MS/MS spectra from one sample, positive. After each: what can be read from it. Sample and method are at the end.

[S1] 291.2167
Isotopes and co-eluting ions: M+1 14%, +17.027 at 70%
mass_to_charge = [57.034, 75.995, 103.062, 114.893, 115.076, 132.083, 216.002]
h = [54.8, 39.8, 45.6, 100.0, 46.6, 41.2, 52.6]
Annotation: Tentative composition C15H31O5+. Some main peaks are unassigned, so the spectrum may be mixed. Eluted at 0.8 min. Energy setting: 35.

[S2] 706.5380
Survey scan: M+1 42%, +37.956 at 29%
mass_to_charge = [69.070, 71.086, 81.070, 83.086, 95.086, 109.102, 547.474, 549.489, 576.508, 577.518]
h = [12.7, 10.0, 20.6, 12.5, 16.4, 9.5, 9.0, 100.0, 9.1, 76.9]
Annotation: Ranked ion formulas (unconfirmed): C40H72N3O7+ (score 0.17, explains 97%). Eluted at 1.0 min. Energy setting: 35.

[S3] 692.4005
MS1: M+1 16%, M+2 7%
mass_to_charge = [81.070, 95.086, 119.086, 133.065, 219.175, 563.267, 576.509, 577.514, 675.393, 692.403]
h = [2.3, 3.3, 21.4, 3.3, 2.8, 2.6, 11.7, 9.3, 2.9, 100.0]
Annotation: No annotation. Eluted at 1.0 min. Energy setting: 35.

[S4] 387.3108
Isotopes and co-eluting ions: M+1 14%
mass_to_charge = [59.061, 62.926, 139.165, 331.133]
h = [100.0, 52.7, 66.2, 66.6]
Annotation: Tentative composition C22H43O5+. A better scan would help confirm this. Some main peaks are unassigned, so the spectrum may be mixed. Eluted at 1.2 min. Energy setting: 35.

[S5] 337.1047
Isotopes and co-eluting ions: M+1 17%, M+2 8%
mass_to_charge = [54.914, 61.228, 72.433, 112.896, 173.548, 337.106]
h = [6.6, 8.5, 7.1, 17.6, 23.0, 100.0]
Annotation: The ion is C15H22KO6+. This ion alone may not settle the call. Eluted at 1.4 min. Energy setting: 35.

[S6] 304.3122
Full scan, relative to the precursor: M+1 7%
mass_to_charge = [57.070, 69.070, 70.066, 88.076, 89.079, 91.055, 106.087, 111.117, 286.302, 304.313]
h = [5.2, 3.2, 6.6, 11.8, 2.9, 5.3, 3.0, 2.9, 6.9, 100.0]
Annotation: Losses from the precursor: H2O to 286.302. Eluted at 1.7 min. Energy setting: 35.

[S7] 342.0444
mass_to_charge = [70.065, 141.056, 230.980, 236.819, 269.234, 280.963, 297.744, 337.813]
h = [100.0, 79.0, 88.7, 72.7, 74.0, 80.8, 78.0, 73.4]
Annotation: Likely inorganic or metal-containing ion. (p = 0.65). Eluted at 2.1 min. Energy setting: 35.

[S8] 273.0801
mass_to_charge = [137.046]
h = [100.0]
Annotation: The ion at 137.046 would be the monomer if this is a proton-bound dimer. Ranked ion formulas (unconfirmed): C13H13N4OS+ (score 0.27, explains 93%). Eluted at 2.6 min. Energy setting: 35.

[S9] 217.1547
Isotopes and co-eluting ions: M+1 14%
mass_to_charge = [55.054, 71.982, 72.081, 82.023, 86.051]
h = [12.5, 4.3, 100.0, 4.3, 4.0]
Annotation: Tentatively Valylvaline, CC(C)C(N)C(=O)NC(C(=O)O)C(C)C or a related isomer (C10H20N2O3, [M+H]+). Likely class: Carboxylic acids and derivatives. (p = 0.57). Eluted at 2.8 min. Energy setting: 35.
Structure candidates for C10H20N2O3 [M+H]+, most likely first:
  Valylvaline, CC(C)C(N)C(=O)NC(C(=O)O)C(C)C (0.57)
  none of these (0.43)
Fragment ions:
  55.054 C4H7+
  72.081 C4H10N+

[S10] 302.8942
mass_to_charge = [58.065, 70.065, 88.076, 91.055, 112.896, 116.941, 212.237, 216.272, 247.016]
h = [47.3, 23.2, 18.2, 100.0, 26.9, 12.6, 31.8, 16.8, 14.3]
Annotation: No confident match or formula. Eluted at 2.8 min. Energy setting: 35.

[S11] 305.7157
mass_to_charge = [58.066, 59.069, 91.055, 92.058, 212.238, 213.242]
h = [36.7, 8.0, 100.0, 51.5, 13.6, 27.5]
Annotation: No confident match or formula. The spectrum may be mixed. Eluted at 2.8 min. Energy setting: 35.

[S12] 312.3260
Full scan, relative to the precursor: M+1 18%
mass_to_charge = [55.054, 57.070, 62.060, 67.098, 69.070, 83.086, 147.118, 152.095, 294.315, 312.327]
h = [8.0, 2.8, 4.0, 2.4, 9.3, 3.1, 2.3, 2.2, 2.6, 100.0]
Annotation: Ion C20H42NO+, likely [M+H]+ of C20H41NO; structure open. (p = 0.81). Eluted at 2.8 min. Energy setting: 35.
Structure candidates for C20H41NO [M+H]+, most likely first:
  2-[[(Z)-octadec-9-enyl]amino]ethanol, CCCCCCCCC=CCCCCCCCCNCCO (0.46)
  none of these (0.54)
Fragment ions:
  55.054 C4H7+
  57.070 C4H9+
  62.060 C2H8NO+
  69.070 C5H9+
  83.086 C6H11+
  312.327 C20H42NO+ precursor

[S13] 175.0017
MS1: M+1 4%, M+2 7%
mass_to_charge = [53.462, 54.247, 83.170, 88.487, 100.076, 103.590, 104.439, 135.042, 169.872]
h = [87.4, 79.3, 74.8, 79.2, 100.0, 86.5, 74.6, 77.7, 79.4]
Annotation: Tentative composition C5H4KN4O+. This ion alone may not settle the call. Some main peaks are unassigned, so the spectrum may be mixed. Eluted at 2.9 min. Energy setting: 35.

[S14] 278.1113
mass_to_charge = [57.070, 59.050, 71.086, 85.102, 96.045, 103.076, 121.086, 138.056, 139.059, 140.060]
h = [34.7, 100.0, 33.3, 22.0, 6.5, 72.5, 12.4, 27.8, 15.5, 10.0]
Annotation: No annotation. The spectrum may be mixed. Eluted at 2.9 min. Energy setting: 35.

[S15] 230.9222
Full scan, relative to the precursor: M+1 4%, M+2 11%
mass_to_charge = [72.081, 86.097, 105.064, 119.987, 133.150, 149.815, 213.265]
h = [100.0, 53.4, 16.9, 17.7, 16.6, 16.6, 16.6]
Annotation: No annotation. Eluted at 3.0 min. Energy setting: 35.

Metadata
Source: Vibrio cholerae
MS platform: Thermo Fusion Orbitrap
Material: bacterial cells
Method: hilic pos
Strain: N16961 background
Project: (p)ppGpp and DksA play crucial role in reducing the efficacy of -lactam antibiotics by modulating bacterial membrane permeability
